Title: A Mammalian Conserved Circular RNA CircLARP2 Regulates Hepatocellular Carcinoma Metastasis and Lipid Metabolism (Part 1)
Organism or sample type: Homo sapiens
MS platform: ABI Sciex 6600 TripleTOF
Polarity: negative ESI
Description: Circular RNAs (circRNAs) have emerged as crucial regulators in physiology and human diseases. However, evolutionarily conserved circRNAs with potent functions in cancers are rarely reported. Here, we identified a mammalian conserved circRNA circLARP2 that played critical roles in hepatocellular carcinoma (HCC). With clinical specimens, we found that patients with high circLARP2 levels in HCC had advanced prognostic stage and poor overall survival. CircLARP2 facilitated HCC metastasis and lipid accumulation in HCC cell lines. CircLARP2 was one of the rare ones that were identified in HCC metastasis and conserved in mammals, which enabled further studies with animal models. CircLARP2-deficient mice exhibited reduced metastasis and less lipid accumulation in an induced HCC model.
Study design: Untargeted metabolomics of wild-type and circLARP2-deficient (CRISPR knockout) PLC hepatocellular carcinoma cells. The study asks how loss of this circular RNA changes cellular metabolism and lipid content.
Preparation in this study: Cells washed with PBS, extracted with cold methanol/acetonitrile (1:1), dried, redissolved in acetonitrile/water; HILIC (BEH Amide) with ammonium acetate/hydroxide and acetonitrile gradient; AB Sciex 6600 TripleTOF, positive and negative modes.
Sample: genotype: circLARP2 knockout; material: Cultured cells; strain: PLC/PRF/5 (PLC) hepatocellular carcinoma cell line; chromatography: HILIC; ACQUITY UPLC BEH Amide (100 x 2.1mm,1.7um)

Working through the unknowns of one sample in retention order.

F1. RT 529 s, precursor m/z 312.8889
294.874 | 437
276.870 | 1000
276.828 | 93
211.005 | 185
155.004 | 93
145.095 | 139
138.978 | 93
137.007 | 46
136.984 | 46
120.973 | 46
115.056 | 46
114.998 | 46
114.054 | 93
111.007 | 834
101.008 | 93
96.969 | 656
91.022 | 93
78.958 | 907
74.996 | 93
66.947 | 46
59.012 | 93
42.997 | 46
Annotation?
Likely inorganic or metal-containing ion. This scan alone may not settle the call.

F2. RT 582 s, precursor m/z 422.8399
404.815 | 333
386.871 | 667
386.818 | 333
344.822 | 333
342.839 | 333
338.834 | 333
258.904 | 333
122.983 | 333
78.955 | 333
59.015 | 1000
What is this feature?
Likely inorganic or metal-containing ion. The spectrum may be mixed.

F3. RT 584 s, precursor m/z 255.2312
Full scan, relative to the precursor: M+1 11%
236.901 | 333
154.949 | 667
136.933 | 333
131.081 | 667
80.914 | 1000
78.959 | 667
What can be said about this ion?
Tentative composition C16H31O2-. This scan alone may not settle the call.

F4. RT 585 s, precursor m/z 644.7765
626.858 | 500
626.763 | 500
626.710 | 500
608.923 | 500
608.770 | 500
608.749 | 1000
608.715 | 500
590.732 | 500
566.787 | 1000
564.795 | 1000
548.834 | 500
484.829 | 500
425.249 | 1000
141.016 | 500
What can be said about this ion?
Likely inorganic or metal-containing ion.

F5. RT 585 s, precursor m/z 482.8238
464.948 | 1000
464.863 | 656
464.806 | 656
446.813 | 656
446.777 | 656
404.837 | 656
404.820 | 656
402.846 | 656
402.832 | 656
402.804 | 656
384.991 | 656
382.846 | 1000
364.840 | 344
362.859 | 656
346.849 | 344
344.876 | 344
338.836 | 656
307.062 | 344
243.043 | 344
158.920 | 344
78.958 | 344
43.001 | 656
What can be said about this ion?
Likely inorganic or metal-containing ion.

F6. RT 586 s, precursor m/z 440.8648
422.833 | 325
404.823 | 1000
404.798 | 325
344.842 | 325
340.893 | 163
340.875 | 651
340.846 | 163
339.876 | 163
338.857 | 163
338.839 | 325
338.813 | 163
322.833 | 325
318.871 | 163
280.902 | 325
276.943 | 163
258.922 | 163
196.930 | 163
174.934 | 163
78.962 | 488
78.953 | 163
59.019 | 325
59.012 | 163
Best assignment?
Likely inorganic or metal-containing ion. The spectrum may be mixed.

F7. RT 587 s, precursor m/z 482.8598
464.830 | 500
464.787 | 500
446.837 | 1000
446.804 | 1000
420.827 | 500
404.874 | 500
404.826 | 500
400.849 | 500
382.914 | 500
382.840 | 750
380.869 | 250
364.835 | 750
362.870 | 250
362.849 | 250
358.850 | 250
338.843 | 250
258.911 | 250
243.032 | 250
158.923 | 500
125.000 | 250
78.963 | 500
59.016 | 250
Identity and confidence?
Likely inorganic or metal-containing ion.

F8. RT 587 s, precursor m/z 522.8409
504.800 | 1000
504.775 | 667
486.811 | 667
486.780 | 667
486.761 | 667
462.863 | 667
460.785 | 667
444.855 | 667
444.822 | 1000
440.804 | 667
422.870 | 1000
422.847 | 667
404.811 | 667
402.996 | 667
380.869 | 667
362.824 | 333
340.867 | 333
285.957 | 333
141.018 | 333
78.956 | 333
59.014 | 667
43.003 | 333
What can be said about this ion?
Likely inorganic or metal-containing ion.

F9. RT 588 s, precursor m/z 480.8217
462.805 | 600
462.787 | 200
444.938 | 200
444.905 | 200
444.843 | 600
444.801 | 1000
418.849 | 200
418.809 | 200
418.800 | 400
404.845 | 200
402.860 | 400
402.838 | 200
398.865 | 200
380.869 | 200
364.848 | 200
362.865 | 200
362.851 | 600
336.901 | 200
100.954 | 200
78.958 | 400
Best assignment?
Likely inorganic or metal-containing ion.

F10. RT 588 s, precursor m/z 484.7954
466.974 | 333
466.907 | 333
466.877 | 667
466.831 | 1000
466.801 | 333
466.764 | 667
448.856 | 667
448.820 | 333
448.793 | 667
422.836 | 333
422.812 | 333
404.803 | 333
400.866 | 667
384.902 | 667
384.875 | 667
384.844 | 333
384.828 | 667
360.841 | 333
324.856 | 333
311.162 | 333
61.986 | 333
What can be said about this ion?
Likely inorganic or metal-containing ion.

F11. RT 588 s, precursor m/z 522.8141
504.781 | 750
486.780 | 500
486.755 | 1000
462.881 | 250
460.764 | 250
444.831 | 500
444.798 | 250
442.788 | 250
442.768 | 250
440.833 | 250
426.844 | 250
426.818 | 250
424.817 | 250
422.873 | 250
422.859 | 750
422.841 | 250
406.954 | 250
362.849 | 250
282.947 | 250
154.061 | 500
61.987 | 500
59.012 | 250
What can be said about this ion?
Likely inorganic or metal-containing ion. The spectrum may be mixed.

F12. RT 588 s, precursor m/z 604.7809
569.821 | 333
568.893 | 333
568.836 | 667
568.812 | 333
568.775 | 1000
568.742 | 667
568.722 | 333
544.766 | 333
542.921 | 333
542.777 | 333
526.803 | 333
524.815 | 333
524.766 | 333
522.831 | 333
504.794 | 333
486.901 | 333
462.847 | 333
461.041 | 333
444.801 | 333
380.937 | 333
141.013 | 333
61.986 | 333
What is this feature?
Likely inorganic or metal-containing ion. The spectrum may be mixed.

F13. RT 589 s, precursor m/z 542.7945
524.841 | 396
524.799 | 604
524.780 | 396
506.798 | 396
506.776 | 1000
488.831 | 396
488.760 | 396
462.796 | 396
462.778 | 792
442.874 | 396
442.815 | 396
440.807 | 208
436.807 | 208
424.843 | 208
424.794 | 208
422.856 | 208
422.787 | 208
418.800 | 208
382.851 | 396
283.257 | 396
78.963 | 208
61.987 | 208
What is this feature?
Likely inorganic or metal-containing ion. The spectrum may be mixed.

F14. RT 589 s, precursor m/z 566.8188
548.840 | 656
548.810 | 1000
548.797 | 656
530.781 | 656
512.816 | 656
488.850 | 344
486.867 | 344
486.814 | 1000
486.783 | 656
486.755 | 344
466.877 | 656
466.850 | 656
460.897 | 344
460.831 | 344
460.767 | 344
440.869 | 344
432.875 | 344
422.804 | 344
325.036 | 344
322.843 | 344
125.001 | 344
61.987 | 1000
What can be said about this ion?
Likely inorganic or metal-containing ion. The spectrum may be mixed.

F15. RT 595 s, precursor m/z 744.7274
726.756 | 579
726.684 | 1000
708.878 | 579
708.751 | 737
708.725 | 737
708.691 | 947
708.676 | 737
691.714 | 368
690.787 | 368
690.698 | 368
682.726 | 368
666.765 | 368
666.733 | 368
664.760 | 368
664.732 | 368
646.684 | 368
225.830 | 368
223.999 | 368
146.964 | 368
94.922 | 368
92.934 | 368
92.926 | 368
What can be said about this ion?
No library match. No formula scored well. Neutral losses: HCl to 708.751, 3 H2O to 690.698, HPO3 to 664.760. The spectrum may be mixed.

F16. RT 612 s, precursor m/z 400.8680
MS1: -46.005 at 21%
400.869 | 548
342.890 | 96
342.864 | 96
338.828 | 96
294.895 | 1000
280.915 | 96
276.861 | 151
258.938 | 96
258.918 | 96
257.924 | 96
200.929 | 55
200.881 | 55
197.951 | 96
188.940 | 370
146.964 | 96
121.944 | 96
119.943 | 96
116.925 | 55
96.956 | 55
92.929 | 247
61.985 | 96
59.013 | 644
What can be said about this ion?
Likely inorganic or metal-containing ion.

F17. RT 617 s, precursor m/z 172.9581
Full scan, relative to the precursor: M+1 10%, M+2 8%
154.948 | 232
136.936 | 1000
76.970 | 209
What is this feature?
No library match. No formula scored well. Neutral losses: H2O to 154.948, 2 H2O to 136.936.

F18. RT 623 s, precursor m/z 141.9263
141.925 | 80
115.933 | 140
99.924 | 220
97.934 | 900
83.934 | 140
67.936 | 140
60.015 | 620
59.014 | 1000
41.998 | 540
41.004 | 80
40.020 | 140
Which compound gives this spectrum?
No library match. No formula scored well.

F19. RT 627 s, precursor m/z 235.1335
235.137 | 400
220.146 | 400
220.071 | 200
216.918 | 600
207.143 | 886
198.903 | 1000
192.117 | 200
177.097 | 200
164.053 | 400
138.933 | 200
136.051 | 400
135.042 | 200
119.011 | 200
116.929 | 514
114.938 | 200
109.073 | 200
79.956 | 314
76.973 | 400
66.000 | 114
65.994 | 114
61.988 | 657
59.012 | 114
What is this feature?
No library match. No formula scored well. The spectrum may be mixed.

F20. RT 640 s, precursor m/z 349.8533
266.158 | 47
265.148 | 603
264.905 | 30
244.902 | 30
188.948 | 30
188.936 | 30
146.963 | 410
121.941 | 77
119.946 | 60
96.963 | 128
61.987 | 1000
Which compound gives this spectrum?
Likely inorganic or metal-containing ion. The spectrum may be mixed.

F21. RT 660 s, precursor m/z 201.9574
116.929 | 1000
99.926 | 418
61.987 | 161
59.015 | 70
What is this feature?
Likely inorganic or metal-containing ion.

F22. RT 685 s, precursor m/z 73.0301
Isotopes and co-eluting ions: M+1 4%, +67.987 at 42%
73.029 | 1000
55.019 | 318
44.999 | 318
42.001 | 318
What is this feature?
Composition C3H5O2-; not identified further.
Chance of each structure for C3H6O2 [M-H]-: propionate, CCC(=O)O (21%); Hydroxyacetone, CC(=O)CO (8%); other (71%)
Peak formulas, by exact mass: m/z 73.029 C3H5O2- (precursor); m/z 55.019 C3H3O- (H2O lost); m/z 44.999 CHO2- (C2H4 lost)
